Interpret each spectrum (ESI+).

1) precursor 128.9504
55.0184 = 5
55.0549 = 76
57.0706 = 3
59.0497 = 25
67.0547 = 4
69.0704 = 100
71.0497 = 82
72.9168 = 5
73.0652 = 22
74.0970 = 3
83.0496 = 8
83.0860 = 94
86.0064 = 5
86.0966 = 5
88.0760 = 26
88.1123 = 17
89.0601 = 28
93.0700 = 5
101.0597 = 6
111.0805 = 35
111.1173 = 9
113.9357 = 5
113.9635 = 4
Unassigned. Retention time: 491 s.

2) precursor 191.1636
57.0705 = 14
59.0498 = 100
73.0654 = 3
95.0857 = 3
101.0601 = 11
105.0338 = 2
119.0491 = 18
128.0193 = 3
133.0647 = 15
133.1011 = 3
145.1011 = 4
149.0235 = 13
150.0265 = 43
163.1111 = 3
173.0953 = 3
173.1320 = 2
Tentative composition C10H23O3+. Retention time: 499 s.
Fragment ions: 57.0705 C4H9+; 59.0498 C3H7O+; 101.0601 C5H9O2+ loss of C5H14O
Structure candidates for C10H22O3 [M+H]+, most likely first: 1-(1-butoxypropan-2-yloxy)propan-2-ol, CCCCOCC(C)OCC(C)O (27%); something else (73%)

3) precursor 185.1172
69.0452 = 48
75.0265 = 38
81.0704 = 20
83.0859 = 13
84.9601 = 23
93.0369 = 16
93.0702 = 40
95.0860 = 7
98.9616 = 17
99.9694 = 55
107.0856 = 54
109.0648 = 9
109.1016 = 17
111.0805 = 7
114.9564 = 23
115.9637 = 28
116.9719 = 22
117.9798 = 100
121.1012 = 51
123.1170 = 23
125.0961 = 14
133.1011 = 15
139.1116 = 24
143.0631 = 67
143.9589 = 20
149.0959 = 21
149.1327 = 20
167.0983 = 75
Ion C10H17O3+, likely [M+H]+ of C10H16O3; structure open. Some main peaks are unassigned, so the spectrum may be mixed. Retention time: 493 s.

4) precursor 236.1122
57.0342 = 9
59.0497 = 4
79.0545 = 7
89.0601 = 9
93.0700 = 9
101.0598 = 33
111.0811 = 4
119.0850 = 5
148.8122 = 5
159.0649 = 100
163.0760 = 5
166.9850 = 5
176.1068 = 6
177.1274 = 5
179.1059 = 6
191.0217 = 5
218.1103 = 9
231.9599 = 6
[M+NH4]+ of C9H14O6, probably triacetin, CC(=O)OCC(COC(C)=O)OC(C)=O. Retention time: 494 s.
Fragment ions: 57.0342 C3H5O+; 59.0497 C3H7O+; 79.0545 C6H7+; 89.0601 C4H9O2+; 93.0700 C7H9+; 101.0598 C5H9O2+; 111.0811 C7H11O+; 159.0649 C7H11O4+ loss of C2H7NO2
Structure candidates for C9H14O6 [M+NH4]+, most likely first: triacetin, CC(=O)OCC(COC(C)=O)OC(C)=O (72%); 1,1-diacetyloxypropan-2-yl acetate, CC(=O)OC(C)C(OC(C)=O)OC(C)=O (6%); something else (22%)

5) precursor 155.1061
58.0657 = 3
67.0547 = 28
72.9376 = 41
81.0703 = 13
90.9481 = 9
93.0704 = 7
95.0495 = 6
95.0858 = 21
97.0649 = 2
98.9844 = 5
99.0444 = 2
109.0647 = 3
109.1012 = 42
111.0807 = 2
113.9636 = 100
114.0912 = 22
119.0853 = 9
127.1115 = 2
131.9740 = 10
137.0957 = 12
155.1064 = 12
Ion C9H15O2+, likely [M+H]+ of C9H14O2; structure open. Some main peaks are unassigned, so the spectrum may be mixed. Retention time: 491 s.

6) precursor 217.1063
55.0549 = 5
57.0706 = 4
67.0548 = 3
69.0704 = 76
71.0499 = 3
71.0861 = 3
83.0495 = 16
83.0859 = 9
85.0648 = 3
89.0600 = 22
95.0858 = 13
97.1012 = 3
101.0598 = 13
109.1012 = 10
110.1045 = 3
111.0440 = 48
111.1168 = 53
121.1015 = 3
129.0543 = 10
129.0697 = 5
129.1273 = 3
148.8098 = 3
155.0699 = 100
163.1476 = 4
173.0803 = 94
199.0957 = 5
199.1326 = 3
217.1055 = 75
Ion C10H17O5+, likely [M+H]+ of C10H16O5; structure open. Retention time: 498 s.
Fragment ions: 55.0549 C4H7+; 69.0704 C5H9+; 83.0495 C5H7O+; 83.0859 C6H11+; 89.0600 C4H9O2+; 95.0858 C7H11+; 101.0598 C5H9O2+; 109.1012 C8H13+; 111.0440 C6H7O2+; 111.1168 C8H15+; 129.0543 C6H9O3+ loss of C4H8O2; 155.0699 C8H11O3+ loss of C2H6O2; 173.0803 C8H13O4+ loss of C2H4O; 199.0957 C10H15O4+ loss of H2O; 217.1055 precursor
Structure candidates, most likely first: Lactone G (AA-DEG), O=C1CCCCC(=O)OCCOCCO1 as [M+H]+ (30%); bis(2-hydroxyethyl) hexanedioate, O=C(CCCCC(=O)OCCO)OCCO as [M+H-H2O]+ (10%); 6-[2-(2-hydroxyethoxy)ethoxy]-6-oxohexanoic acid, O=C(O)CCCCC(=O)OCCOCCO as [M+H-H2O]+ (3%); something else (57%)

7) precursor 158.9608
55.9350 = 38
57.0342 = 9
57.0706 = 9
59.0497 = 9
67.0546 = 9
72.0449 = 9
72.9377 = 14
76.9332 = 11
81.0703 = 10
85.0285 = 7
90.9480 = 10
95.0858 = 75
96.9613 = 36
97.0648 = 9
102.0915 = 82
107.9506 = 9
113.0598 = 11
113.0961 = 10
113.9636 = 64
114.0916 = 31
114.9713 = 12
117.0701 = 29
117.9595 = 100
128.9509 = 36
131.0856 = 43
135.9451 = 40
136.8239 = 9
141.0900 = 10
Likely iron adduct ion: FeC3H5NO3+. Retention time: 499 s.

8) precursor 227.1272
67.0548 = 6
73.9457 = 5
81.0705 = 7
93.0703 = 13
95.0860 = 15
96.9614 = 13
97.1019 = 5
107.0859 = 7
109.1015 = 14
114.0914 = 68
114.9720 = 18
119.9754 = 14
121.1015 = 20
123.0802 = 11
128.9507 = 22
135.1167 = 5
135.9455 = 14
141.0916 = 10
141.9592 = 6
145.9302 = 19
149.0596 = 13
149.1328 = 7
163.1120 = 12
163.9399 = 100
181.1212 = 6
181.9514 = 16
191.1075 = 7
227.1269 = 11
Tentative composition C12H19O4+. Some main peaks are unassigned, so the spectrum may be mixed. Retention time: 495 s.

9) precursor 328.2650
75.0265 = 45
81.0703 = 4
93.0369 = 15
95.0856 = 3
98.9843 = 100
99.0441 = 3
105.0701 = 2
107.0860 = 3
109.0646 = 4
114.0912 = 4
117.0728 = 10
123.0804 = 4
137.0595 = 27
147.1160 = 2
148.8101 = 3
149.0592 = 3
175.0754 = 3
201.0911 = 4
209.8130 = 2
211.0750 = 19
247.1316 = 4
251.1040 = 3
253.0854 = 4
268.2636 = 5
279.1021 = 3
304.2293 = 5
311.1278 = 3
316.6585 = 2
Tentative composition C19H38NOS+. Another ion of the same compound would help confirm this. Some main peaks are unassigned, so the spectrum may be mixed. Retention time: 491 s.

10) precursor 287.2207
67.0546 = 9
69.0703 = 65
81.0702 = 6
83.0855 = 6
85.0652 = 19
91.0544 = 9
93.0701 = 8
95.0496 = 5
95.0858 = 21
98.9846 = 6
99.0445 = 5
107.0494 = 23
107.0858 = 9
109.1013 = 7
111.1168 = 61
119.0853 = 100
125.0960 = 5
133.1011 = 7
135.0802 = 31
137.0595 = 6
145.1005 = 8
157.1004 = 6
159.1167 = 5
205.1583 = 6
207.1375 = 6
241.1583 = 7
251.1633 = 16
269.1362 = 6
Ion C16H31O4+, likely [M+H]+ of C16H30O4; structure open. Retention time: 494 s.
Fragment ions: 67.0546 C5H7+; 69.0703 C5H9+; 81.0702 C6H9+; 83.0855 C6H11+; 85.0652 C5H9O+; 91.0544 C7H7+; 93.0701 C7H9+; 95.0496 C6H7O+; 95.0858 C7H11+; 99.0445 C5H7O2+; 107.0494 C7H7O+; 107.0858 C8H11+; 109.1013 C8H13+; 111.1168 C8H15+; 119.0853 C9H11+; 125.0960 C8H13O+; 133.1011 C10H13+; 135.0802 C9H11O+; 137.0595 C8H9O2+; 145.1005 C11H13+; 157.1004 C12H13+; 205.1583 C14H21O+ loss of C2H10O3; 207.1375 C13H19O2+ loss of C3H12O2

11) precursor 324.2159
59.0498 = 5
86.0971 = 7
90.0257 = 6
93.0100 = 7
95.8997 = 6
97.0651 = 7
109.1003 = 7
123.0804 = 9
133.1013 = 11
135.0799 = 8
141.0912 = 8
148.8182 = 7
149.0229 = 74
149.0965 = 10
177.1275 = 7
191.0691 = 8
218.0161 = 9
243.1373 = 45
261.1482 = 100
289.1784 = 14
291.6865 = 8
Ion C18H30NO4+, likely [M+NH4]+ of C18H26O4; structure open. Retention time: 498 s.
Fragment ions: 59.0498 C3H7O+; 97.0651 C6H9O+; 109.1003 C8H13+; 123.0804 C8H11O+; 133.1013 C10H13+; 135.0799 C9H11O+; 141.0912 C8H13O2+; 149.0229 C8H5O3+; 149.0965 C10H13O+; 177.1275 C12H17O+; 243.1373 C16H19O2+ loss of C2H11NO2; 261.1482 C16H21O3+ loss of C2H9NO; 289.1784 C18H25O3+ loss of H2O + NH3
Structure candidates for C18H26O4 [M+NH4]+, most likely first: 10-(2-ethylphenoxy)-10-oxodecanoic acid, CCc1ccccc1OC(=O)CCCCCCCCC(=O)O (18%); 1-O-ethyl 10-O-phenyl decanedioate, CCOC(=O)CCCCCCCCC(=O)Oc1ccccc1 (3%); something else (79%)

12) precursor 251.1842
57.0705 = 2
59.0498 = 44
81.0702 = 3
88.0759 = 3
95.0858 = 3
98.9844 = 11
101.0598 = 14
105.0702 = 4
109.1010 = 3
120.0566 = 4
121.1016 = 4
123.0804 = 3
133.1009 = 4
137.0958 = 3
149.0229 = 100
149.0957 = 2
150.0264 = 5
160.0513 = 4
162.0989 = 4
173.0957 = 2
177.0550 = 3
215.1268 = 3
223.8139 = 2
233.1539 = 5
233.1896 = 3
Tentative composition C12H27O5+. The call may need more than this one scan. Some main peaks are unassigned, so the spectrum may be mixed. Retention time: 490 s.

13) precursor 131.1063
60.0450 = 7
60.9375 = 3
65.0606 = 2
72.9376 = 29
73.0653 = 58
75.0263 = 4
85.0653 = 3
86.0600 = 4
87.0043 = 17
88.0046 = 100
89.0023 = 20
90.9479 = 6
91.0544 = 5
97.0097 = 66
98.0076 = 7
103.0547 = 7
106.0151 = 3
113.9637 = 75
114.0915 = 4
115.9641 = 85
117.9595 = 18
Ion C7H15O2+, likely [M+H]+ of C7H14O2; structure open. Some main peaks are unassigned, so the spectrum may be mixed. Retention time: 499 s.

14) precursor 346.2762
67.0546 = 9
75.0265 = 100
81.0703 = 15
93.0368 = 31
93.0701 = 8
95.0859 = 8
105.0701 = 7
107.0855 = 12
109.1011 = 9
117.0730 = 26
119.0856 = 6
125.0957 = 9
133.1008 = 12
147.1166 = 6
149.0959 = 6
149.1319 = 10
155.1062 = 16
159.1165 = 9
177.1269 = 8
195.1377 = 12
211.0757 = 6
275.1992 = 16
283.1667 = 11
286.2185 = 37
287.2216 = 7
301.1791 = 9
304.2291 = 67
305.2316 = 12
Tentative composition C19H40NO2S+. Retention time: 494 s.
Fragment ions: 67.0546 C5H7+; 75.0265 C3H7S+; 81.0703 C6H9+; 93.0368 C3H9OS+; 93.0701 C7H9+; 95.0859 C7H11+; 105.0701 C8H9+; 107.0855 C8H11+; 109.1011 C8H13+; 117.0730 C6H13S+; 119.0856 C9H11+; 125.0957 C8H13O+; 133.1008 C10H13+; 147.1166 C11H15+; 149.0959 C10H13O+; 149.1319 C11H17+; 155.1062 C9H15O2+; 159.1165 C12H15+; 177.1269 C12H17O+; 286.2185 C16H32NOS+ loss of C3H8O; 304.2291 C16H34NO2S+ loss of C3H6

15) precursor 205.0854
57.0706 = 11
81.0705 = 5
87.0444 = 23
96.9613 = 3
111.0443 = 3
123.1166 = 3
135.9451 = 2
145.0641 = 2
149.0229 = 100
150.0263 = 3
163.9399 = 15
[M+H-H2O]+ of C12H14O4; best candidate, uncertain: Monobutyl phthalate, CCCCOC(=O)c1ccccc1C(=O)O. Retention time: 494 s.
Fragment ions: 57.0706 C4H9+; 81.0705 C6H9+; 87.0444 C4H7O2+; 149.0229 C8H5O3+ loss of C4H8
Structure candidates for C12H14O4 [M+H-H2O]+, most likely first: Monobutyl phthalate, CCCCOC(=O)c1ccccc1C(=O)O (65%); something else (35%)

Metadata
Listed for the study as a whole: Bacteria, Fungi
Acquired on: Q Exactive Plus
Sample: setting: high humidity chamber (94% relative humidity); material: building material coupon swab
Project: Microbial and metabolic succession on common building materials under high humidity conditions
Tags: metabolomics, built environment
